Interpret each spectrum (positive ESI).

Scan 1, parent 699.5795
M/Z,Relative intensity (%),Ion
119.0836,2,
124.9969,1,
184.0727,25,C5H15NO4P+
264.2662,2,C18H34N+
294.2805,1,C19H36NO+
516.5103,8,C35H66NO+
640.5136,2,
682.4745,20,
699.5825,100,C40H80N2O5P+ precursor
Annotation?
A weak lead: SM 35:1;O2, C40H81N2O6P, [M+H-H2O]+. RT = 6.2 min

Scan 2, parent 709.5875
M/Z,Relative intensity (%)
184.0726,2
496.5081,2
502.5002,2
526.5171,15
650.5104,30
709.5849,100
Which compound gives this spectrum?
Neutral losses: C3H9N to 650.5104. Tentative formulas, best first: C45H77N2O4+ (score 0.11, explains 90%); C38H82N2O7P+ (score 0.10, explains 90%). RT = 5.9 min

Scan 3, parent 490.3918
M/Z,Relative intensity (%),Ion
83.0845,4,C6H11+
100.1123,82,C6H14N+
149.0227,5,C8H5O3+
156.1375,6,C9H18NO+
490.3884,100,C30H52NO4+ precursor
Best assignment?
Tentative composition C30H52NO4+. RT = 5.3 min

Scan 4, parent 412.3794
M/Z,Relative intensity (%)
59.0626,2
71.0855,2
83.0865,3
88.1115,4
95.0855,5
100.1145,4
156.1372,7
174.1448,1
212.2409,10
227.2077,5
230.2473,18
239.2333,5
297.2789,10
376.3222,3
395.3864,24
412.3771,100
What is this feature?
Fragments with one fitting formula: 95.0855 C7H11+, 88.1115 C5H14N+, 83.0865 C6H11+, 71.0855 C5H11+. RT = 5.3 min

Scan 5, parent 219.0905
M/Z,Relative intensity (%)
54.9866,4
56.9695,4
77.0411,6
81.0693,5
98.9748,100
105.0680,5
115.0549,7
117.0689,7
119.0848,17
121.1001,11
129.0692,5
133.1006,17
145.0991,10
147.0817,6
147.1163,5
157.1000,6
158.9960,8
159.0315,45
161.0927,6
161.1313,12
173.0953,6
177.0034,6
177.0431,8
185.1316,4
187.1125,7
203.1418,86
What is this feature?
Likely metal adduct ion. A better scan would help confirm this. RT = 5.2 min

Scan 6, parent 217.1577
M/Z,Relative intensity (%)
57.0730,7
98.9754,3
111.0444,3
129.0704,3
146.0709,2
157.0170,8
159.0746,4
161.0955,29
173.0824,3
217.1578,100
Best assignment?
Neutral losses: C4H8 to 161.0955. Fragments with one fitting formula: 129.0704 C10H9+. Tentative formulas, best first: C15H21O+ (score 0.25, explains 45%). RT = 5.3 min

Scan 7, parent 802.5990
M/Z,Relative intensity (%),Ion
184.0724,25,C5H15NO4P+
784.5874,100,C44H83NO8P+ (loss of H2O)
802.5964,56,C44H85NO9P+ precursor
What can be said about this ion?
A weak lead: PC 36:2;O, C44H84NO9P, [M+H]+. RT = 5.3 min

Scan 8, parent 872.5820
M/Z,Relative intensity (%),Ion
689.5128,14,
813.5081,22,C45H75NaO9P+ (loss of C3H9N)
872.5815,100,C48H84NNaO9P+ precursor
Identity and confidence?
Likely the lipid PC 40:6;O (C48H84NO9P, [M+Na]+). RT = 5.3 min

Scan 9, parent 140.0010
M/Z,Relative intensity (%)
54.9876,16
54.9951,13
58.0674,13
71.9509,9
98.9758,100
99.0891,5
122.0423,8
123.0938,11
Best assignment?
Likely inorganic or metal-containing ion. RT = 5.2 min

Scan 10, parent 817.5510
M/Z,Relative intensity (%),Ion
217.1578,13,C15H21O+
219.1733,68,C15H23O+
260.1640,5,C16H22NO2+
346.1754,16,C18H24N3O4+
540.4741,4,
564.3439,65,C33H46N3O5+
632.3349,21,C36H46N3O7+
688.3977,29,C40H54N3O7+
744.4609,15,C44H62N3O7+ (loss of C4H11N)
782.5119,32,C48H68N3O6+ (loss of H2O + NH3)
817.5507,100,C48H73N4O7+ precursor
Best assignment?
Likely formula C48H69N3O7 ([M+NH4]+, ion C48H73N4O7+). RT = 5.3 min.
Structure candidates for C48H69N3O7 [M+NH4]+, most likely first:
- CC(C)(C)c1cc(Cn2c(=O)n(Cc3cc(C(C)(C)C)c(O)c(C(C)(C)C)c3)c(=O)n(C(O)c3cc(C(C)(C)C)c(O)c(C(C)(C)C)c3)c2=O)cc(C(C)(C)C)c1O (in silico): 0.12
- CC(C)(C)c1cc(Cn2c(=O)n(Cc3cc(C(C)(C)C)c(O)c(C(C)(C)C)c3)c(=O)n(Cc3cc(C(C)(C)C)c(O)c(C(C)(C)CO)c3)c2=O)cc(C(C)(C)C)c1O (in silico): 0.04
- something else: 0.84

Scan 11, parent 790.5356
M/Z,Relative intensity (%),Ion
86.0969,1,C5H12N+
146.9816,1,C2H5NaO4P+
184.0728,6,
369.3531,2,C27H45+
404.3892,1,
585.4880,1,
595.4654,1,
605.5484,1,
607.4714,12,
649.5201,2,
703.5795,1,
719.4621,1,C39H69NaO8P+ (loss of C4H9N)
725.5676,1,
731.4672,12,C40H69NaO8P+ (loss of C3H9N)
751.5757,1,
752.5850,1,
760.5522,1,
778.5300,1,
790.5411,100,C43H78NNaO8P+ precursor
What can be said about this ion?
Tentative composition C43H78NNaO8P+. Another ion of the same compound would help confirm this. RT = 6.1 min

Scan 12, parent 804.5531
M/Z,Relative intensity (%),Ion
146.9812,1,C2H5NaO4P+
599.5058,2,
621.4877,14,
745.4813,15,C41H71NaO8P+ (loss of C3H9N)
804.5560,100,C44H80NNaO8P+ precursor
What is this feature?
Likely formula C44H80NO8P ([M+Na]+, ion C44H80NNaO8P+). RT = 6.1 min

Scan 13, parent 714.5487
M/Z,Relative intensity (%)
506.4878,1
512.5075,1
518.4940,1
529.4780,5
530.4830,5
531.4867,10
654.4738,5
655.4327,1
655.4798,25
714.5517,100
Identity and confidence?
Tentative formulas, best first: C40H76NO9+ (score 0.13, explains 92%). RT = 5.6 min

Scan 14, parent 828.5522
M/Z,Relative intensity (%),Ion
146.9811,1,C2H5NaO4P+
184.0730,2,
623.5052,2,
645.4873,16,
769.4807,15,C43H71NaO8P+ (loss of C3H9N)
810.6017,5,
825.8835,1,
828.5560,100,C46H80NNaO8P+ precursor
Annotation?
Likely formula C46H80NO8P ([M+Na]+, ion C46H80NNaO8P+). RT = 6.0 min

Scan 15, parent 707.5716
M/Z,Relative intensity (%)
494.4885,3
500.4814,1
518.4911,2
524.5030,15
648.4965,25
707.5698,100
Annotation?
Neutral losses: C3H9N to 648.4965. Tentative formulas, best first: C38H80N2O7P+ (score 0.17, explains 100%); C45H75N2O4+ (score 0.12, explains 93%). RT = 5.3 min

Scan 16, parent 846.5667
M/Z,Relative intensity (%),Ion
663.4970,13,
787.4883,25,C43H73NaO9P+ (loss of C3H9N)
846.5648,100,C46H82NNaO9P+ precursor
Best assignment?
Likely formula C46H82NO9P ([M+Na]+, ion C46H82NNaO9P+). RT = 5.3 min

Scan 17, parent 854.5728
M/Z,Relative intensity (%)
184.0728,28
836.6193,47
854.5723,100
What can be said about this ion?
Tentative composition C50H81NO8P+. RT = 5.9 min

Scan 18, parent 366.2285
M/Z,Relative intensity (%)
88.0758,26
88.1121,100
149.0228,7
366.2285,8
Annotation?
Tentative formulas, best first: C20H32NO5+ (score 0.62, explains 91%). Assuming C20H32NO5+: fragments: 149.0228 C8H5O3+, 88.1121 C5H14N+, 88.0758 C4H10NO+. RT = 5.3 min

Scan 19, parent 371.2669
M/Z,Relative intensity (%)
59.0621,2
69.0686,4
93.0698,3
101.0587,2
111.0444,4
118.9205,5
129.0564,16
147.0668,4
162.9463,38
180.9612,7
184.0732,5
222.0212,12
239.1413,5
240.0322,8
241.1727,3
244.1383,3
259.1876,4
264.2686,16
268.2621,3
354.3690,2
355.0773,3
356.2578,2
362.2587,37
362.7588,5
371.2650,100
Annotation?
Fragments with one fitting formula: 93.0698 C7H9+, 69.0686 C5H9+. RT = 5.9 min

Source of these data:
Source: Ovis aries
Run details: treatment: gestational BPA; dose: high; material: plasma
Project: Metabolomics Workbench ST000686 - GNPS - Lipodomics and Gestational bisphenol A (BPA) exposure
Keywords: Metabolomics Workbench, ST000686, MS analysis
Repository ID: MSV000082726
